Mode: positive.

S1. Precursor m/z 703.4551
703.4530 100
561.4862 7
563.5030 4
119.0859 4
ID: Tentative composition C42H64NaO7+. Another ion of the same compound would help confirm this. Observed at 1190 s.

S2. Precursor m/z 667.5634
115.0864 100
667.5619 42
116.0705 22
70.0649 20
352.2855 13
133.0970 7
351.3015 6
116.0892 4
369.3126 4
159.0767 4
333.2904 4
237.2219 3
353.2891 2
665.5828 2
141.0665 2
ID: C39H75N2O6+; most likely C39H74N2O6 as [M+H]+. No structure assigned. Estimated probability 0.88. Observed at 1312 s.
Ranked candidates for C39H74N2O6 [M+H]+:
- CCCCCCC=CCCCCCCCC(O)CC(=O)OC(CCCCCCCCCCCCC)CC(=O)NC(CCCN)C(=O)O (in silico) 11%
- not listed 89%
Peaks:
- 70.0649 C4H8N+
- 115.0864 C5H11N2O+
- 116.0705 C5H10NO2+
- 133.0970 C5H13N2O2+
- 159.0767 C6H11N2O3+
- 352.2855 C24H36N2+•
- 667.5619 C39H75N2O6+ precursor

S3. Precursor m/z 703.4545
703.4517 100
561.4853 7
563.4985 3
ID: Tentative composition C42H64NaO7+. Another ion of the same compound would help confirm this. Observed at 1192 s.

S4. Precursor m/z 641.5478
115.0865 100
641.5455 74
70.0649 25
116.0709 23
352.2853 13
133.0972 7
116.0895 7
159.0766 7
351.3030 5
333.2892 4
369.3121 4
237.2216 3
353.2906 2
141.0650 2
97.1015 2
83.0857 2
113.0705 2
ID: C37H73N2O6+; most likely C37H72N2O6 as [M+H]+. No structure assigned. Estimated probability 0.84. Observed at 1275 s.
Peaks:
- 70.0649 C4H8N+
- 115.0865 C5H11N2O+
- 116.0709 C5H10NO2+
- 133.0972 C5H13N2O2+
- 159.0766 C6H11N2O3+
- 333.2892 C21H37N2O+
- 351.3030 C26H39+
- 352.2853 C24H36N2+•
- 641.5455 C37H73N2O6+ precursor

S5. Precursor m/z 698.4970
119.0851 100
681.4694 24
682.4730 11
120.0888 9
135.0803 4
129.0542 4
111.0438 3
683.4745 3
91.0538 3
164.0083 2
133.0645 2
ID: C42H68NO7+; most likely C42H64O7 as [M+NH4]+. No structure assigned. Estimated probability 0.72. Observed at 1187 s.
Ranked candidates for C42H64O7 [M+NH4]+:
- CCCCCCCCCCCCCCCCCC(=O)OCC(O)C1OC(c2ccc(C)c(C)c2)OC2COC(c3ccc(C)c(C)c3)OC21 33%
- not listed 67%
Peaks:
- 119.0851 C9H11+
- 129.0542 C6H9O3+
- 135.0803 C9H11O+
- 681.4694 C42H65O7+ (NH3 lost)

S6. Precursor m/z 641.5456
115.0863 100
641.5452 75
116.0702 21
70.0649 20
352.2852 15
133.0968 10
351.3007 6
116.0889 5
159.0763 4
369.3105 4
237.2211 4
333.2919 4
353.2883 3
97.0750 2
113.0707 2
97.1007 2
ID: C37H73N2O6+; most likely C37H72N2O6 as [M+H]+. No structure assigned. Estimated probability 0.84. Observed at 1322 s.
Peaks:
- 70.0649 C4H8N+
- 115.0863 C5H11N2O+
- 116.0702 C5H10NO2+
- 133.0968 C5H13N2O2+
- 159.0763 C6H11N2O3+
- 351.3007 C21H39N2O2+
- 352.2852 C24H36N2+•
- 369.3105 C21H41N2O3+
- 641.5452 C37H73N2O6+ precursor

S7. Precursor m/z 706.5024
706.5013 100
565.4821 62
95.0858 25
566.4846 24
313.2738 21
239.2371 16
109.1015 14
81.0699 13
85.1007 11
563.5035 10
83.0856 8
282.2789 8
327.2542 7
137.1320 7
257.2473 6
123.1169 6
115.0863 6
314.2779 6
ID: Tentatively CCCCCCCCCCCCCCCC(=O)NCCOP(=O)(O)OCC(COC(=O)CCCCC)OC(=O)CCCCCCCCC or a related isomer (C37H72NO9P, [M+H]+). Estimated probability 0.52. Observed at 1108 s.
Peaks:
- 81.0699 C6H9+
- 83.0856 C6H11+
- 85.1007 C6H13+
- 95.0858 C7H11+
- 109.1015 C8H13+
- 123.1169 C9H15+
- 137.1320 C10H17+
- 239.2371 C16H31O+
- 257.2473 C16H33O2+
- 282.2789 C18H36NO+
- 313.2738 C19H37O3+
- 327.2542 C22H33NO+•
- 563.5035 C36H67O4+ (CH6NO5P lost)
- 565.4821 C35H65O5+ (C2H8NO4P lost)
- 706.5013 C37H73NO9P+ precursor

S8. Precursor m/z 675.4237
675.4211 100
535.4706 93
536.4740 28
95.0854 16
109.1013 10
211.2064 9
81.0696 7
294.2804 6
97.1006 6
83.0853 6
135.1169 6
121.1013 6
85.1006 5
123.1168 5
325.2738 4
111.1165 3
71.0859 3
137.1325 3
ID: Tentative composition C40H60NaO7+. Another ion of the same compound would help confirm this. Much of the strong signal is not assigned to this ion. Observed at 1144 s.

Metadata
Sample origin: Burkholderia
Instrument: impact
This injection: medium: LB; strain: Burkholderia cenocepacia C5424; time: 48 h; extract: ethyl acetate
Title: Burkholderia trimethoprim LB
Repository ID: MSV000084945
